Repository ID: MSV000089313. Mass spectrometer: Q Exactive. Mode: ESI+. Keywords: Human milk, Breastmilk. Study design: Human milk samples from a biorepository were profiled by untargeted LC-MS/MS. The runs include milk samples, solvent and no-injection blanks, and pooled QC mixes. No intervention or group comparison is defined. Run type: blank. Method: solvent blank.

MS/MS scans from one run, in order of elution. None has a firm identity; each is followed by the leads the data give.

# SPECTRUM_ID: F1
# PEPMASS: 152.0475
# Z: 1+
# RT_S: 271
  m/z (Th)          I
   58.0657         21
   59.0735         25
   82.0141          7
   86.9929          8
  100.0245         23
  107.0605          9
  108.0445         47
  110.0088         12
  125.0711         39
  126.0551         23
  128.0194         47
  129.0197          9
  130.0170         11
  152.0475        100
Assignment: The ion is C6H11KNO+. Another ion of the same compound would help confirm this. Some main peaks are unassigned, so the spectrum may be mixed.

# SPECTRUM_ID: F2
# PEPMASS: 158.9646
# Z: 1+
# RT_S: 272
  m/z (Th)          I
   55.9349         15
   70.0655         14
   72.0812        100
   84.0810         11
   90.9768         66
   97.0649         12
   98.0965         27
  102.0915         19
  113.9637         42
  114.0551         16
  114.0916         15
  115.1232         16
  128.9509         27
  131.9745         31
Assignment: Reads as inorganic or metal-containing ion. This scan alone may not settle the call.

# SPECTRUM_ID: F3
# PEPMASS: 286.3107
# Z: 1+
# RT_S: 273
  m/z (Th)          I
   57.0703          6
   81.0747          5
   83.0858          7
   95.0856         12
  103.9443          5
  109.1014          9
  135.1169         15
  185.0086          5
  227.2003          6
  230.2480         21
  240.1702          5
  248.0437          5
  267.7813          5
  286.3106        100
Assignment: Ion formula probably C18H40NO+.

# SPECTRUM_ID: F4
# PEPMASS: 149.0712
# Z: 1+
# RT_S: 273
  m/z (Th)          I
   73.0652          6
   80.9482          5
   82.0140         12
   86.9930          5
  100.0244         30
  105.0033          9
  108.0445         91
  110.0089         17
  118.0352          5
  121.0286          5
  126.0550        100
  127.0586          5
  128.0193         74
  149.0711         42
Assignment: The ion is C8H9N2O+. Some main peaks are unassigned, so the spectrum may be mixed.

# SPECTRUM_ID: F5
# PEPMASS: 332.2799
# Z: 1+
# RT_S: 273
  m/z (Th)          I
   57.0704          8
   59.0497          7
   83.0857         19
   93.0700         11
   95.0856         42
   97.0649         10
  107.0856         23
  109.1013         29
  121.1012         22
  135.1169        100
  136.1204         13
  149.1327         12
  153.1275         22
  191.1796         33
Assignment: Likely formula C18H34O4 ([M+NH4]+, ion C18H38NO4+).
Ranked candidates for C18H34O4 [M+NH4]+: CC(C)CC(C)(C#CC(C)(CC(C)C)OCCO)OCCO, p=29%; other, p=71%
Peak assignments: 153.1275 C10H17O+; 149.1327 C11H17+; 135.1169 C10H15+; 121.1012 C9H13+; 109.1013 C8H13+; 107.0856 C8H11+; 97.0649 C6H9O+; 95.0856 C7H11+; 93.0700 C7H9+; 83.0857 C6H11+; 59.0497 C3H7O+; 57.0704 C4H9+

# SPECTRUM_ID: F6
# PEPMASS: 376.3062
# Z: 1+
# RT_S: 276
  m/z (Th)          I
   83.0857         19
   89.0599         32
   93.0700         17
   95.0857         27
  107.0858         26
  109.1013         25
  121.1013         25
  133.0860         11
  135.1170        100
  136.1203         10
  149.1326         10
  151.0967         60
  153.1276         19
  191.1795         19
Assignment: Likely formula C20H38O5 ([M+NH4]+, ion C20H42NO5+).
Peak assignments: 191.1795 C14H23+; 153.1276 C10H17O+; 151.0967 C6H15O4+; 149.1326 C11H17+; 135.1170 C10H15+; 121.1013 C9H13+; 109.1013 C8H13+; 107.0858 C8H11+; 95.0857 C7H11+; 93.0700 C7H9+; 83.0857 C6H11+

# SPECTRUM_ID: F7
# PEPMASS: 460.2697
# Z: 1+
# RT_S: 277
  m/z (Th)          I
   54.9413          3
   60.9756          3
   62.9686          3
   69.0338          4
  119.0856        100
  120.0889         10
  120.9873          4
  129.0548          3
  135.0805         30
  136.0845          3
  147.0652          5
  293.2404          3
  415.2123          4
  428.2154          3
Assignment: Likely formula C26H34O6 ([M+NH4]+, ion C26H38NO6+). This scan alone may not settle the call.
Peak assignments: 147.0652 C6H11O4+; 135.0805 C9H11O+; 119.0856 C9H11+; 69.0338 C4H5O+

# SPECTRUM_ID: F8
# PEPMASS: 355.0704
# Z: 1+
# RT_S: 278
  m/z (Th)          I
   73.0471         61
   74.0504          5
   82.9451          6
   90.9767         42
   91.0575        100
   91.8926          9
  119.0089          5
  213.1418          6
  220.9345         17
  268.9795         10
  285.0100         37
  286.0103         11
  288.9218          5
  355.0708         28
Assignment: Reads as inorganic or metal-containing ion.

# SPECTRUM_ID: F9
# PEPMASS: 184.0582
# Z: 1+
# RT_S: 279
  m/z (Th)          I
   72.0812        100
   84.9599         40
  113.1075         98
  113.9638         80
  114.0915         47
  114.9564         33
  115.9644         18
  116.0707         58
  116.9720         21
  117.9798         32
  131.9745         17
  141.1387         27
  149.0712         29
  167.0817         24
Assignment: Ion formula probably C6H11NNaO4+. Some main peaks are unassigned, so the spectrum may be mixed.

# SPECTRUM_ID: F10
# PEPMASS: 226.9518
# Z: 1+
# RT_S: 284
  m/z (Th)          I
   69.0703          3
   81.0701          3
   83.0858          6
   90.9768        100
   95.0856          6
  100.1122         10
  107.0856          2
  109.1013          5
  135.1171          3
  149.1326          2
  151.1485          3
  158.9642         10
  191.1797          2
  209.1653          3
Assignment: Reads as salt cluster ion (C3H3O6Na4+).

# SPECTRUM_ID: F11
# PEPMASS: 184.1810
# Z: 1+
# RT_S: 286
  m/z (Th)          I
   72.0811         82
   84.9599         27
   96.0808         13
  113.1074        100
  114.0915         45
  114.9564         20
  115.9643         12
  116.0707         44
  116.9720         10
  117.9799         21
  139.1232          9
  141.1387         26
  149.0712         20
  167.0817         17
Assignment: Ion formula probably C10H22N3+.
Ranked candidates for C10H23N3O [M+H-H2O]+: N-[4-(4-aminobutylamino)butyl]acetamide, CC(=O)NCCCCNCCCCN, p=10%; other, p=90%
Peak assignments: 141.1387 C8H17N2+; 139.1232 C8H15N2+; 113.1074 C6H13N2+; 96.0808 C6H10N+; 72.0811 C4H10N+

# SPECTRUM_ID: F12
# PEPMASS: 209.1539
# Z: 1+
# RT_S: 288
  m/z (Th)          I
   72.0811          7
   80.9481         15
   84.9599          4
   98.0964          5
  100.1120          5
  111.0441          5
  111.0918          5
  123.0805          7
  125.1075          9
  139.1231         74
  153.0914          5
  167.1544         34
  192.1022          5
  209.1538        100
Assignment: Ion formula probably C13H21O2+. This scan alone may not settle the call. Some main peaks are unassigned, so the spectrum may be mixed.

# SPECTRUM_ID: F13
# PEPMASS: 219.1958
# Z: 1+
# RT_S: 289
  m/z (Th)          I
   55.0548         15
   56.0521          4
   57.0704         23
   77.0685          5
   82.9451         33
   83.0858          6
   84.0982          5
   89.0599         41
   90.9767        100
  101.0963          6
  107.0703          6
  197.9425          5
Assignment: Ion formula probably C12H27O3+. Some main peaks are unassigned, so the spectrum may be mixed.

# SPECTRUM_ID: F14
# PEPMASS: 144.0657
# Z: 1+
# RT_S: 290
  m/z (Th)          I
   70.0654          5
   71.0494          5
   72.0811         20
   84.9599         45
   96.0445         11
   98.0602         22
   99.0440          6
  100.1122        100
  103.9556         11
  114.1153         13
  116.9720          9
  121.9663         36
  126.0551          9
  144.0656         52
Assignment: The ion is C6H10NO3+. Another ion of the same compound would help confirm this. Some main peaks are unassigned, so the spectrum may be mixed.

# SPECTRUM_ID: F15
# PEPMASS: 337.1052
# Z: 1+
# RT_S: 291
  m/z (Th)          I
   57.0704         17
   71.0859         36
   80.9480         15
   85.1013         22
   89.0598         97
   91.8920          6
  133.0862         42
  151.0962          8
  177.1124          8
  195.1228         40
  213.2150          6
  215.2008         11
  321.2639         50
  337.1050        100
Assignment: Likely Diethylene glycol dibenzoate, O=C(OCCOCCOC(=O)c1ccccc1)c1ccccc1 (C18H18O5, [M+Na]+). Another ion of the same compound would help confirm this.
Peak assignments: 337.1050 C18H18NaO5+ precursor; 85.1013 C6H13+; 71.0859 C5H11+; 57.0704 C4H9+

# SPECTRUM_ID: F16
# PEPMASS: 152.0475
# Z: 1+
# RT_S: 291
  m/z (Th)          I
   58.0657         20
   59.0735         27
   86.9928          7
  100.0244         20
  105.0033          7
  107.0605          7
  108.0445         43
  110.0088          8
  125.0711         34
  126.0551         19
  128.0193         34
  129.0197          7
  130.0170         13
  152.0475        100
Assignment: The ion is C6H11KNO+. Another ion of the same compound would help confirm this. Some main peaks are unassigned, so the spectrum may be mixed.

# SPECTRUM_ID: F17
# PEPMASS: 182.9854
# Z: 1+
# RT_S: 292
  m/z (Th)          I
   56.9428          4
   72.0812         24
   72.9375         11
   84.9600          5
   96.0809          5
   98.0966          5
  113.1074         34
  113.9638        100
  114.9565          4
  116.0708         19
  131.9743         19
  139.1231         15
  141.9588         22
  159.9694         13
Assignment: Reads as inorganic or metal-containing ion.

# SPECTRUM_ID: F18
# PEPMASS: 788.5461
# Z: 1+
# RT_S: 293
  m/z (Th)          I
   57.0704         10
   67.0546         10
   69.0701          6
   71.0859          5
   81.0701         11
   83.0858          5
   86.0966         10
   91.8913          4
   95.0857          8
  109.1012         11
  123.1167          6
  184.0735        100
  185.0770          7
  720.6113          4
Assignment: Probably PS 36:2, C42H78NO10P, as [M+H]+.
Peak assignments: 184.0735 C5H15NO4P+; 123.1167 C9H15+; 109.1012 C8H13+; 95.0857 C7H11+; 86.0966 C5H12N+; 83.0858 C6H11+; 81.0701 C6H9+; 71.0859 C5H11+; 69.0701 C5H9+; 67.0546 C5H7+; 57.0704 C4H9+

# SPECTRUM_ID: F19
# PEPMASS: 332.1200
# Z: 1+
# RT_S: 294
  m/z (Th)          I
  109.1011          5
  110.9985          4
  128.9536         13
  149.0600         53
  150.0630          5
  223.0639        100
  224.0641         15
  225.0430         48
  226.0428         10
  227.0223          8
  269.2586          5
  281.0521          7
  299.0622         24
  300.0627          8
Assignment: Reads as siloxane background ion.

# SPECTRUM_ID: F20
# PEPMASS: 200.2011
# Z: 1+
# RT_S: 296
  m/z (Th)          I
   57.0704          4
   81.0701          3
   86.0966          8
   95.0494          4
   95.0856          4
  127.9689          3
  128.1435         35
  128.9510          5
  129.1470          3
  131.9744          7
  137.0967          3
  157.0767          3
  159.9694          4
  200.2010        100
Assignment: Likely formula C12H25NO ([M+H]+, ion C12H26NO+).
Ranked candidates for C12H25NO [M+H]+: Dodecanamide, CCCCCCCCCCCC(N)=O, p=7%; 3,4-dimethyl-3-(2-methylprop-1-enoxymethyl)pentan-1-amine, CC(C)=COCC(C)(CCN)C(C)C, p=3%; other, p=90%
Peak assignments: 200.2010 C12H26NO+ precursor; 128.1435 C8H18N+; 95.0856 C7H11+; 86.0966 C5H12N+; 81.0701 C6H9+; 57.0704 C4H9+

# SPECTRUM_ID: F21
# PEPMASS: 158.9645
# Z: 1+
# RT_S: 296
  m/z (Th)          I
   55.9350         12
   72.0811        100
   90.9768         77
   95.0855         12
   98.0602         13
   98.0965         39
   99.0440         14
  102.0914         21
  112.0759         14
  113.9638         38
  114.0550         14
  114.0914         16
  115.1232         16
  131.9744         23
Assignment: Reads as inorganic or metal-containing ion. This scan alone may not settle the call.

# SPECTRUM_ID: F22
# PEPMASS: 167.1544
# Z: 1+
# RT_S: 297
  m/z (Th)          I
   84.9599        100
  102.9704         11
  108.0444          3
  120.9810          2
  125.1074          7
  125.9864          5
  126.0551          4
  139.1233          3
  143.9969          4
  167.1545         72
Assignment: Ion formula probably C10H19N2+. May be an in-source fragment. Some main peaks are unassigned, so the spectrum may be mixed.

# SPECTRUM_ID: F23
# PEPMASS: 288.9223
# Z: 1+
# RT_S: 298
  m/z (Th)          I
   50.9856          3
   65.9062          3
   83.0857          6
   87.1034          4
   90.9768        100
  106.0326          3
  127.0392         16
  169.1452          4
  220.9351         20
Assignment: Reads as inorganic or metal-containing ion. This scan alone may not settle the call.

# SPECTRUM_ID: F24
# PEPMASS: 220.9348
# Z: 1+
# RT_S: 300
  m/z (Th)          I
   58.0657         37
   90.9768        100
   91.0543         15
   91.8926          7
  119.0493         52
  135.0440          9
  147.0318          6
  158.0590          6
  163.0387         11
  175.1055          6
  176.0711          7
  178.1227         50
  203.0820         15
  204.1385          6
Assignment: No formula scored well. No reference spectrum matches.

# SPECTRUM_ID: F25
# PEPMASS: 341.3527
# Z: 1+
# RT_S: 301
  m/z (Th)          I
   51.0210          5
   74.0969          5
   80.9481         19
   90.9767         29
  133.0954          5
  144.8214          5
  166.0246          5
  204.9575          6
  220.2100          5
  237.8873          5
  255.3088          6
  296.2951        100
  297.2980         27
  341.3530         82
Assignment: Likely formula C21H44N2O ([M+H]+, ion C21H45N2O+). Class: Fatty Acyls.
Ranked candidates for C21H44N2O [M+H]+: N-[3-(dimethylamino)propyl]hexadecanamide, CCCCCCCCCCCCCCCC(=O)NCCCN(C)C, p=45%; N-[2-(dimethylamino)ethyl]heptadecanamide, CCCCCCCCCCCCCCCCC(=O)NCCN(C)C, p=8%; other, p=47%
Peak assignments: 341.3530 C21H45N2O+ precursor; 296.2951 C19H38NO+; 74.0969 C4H12N+

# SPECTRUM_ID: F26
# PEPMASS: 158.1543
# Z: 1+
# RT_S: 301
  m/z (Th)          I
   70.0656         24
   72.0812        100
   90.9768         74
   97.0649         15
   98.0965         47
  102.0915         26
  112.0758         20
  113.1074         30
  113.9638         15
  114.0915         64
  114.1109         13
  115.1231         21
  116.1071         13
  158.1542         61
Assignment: Likely formula C9H19NO ([M+H]+, ion C9H20NO+).
Peak assignments: 158.1542 C9H20NO+ precursor; 116.1071 C6H14NO+; 114.0915 C6H12NO+; 102.0915 C5H12NO+; 98.0965 C6H12N+; 72.0812 C4H10N+; 70.0656 C4H8N+

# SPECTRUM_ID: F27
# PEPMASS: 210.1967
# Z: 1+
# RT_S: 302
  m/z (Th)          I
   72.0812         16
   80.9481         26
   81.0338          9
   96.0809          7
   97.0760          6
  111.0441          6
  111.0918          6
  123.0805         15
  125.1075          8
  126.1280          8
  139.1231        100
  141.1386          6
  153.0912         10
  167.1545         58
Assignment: Ion formula probably C12H24N3+.
Peak assignments: 167.1545 C10H19N2+; 141.1386 C8H17N2+; 139.1231 C8H15N2+; 126.1280 C8H16N+; 125.1075 C7H13N2+; 111.0918 C6H11N2+; 97.0760 C5H9N2+; 96.0809 C6H10N+; 72.0812 C4H10N+

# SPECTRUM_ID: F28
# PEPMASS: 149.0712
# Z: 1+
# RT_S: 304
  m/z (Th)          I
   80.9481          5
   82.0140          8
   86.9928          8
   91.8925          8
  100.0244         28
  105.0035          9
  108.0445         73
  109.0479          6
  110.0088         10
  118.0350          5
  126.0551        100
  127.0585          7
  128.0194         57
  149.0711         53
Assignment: The ion is C8H9N2O+. Some main peaks are unassigned, so the spectrum may be mixed.

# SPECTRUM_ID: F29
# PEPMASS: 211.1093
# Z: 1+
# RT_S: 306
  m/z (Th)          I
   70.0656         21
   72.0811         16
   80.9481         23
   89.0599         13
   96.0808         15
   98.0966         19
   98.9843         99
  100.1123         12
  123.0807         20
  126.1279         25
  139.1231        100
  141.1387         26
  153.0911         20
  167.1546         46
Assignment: Small ions: 139.1231 C8H15N2+, 123.0807 C8H11O+, 100.1123 C6H14N+, 98.0966 C6H12N+, 96.0808 C6H10N+, 89.0599 C4H9O2+, 72.0811 C4H10N+, 70.0656 C4H8N+. No formula scored well. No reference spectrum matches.
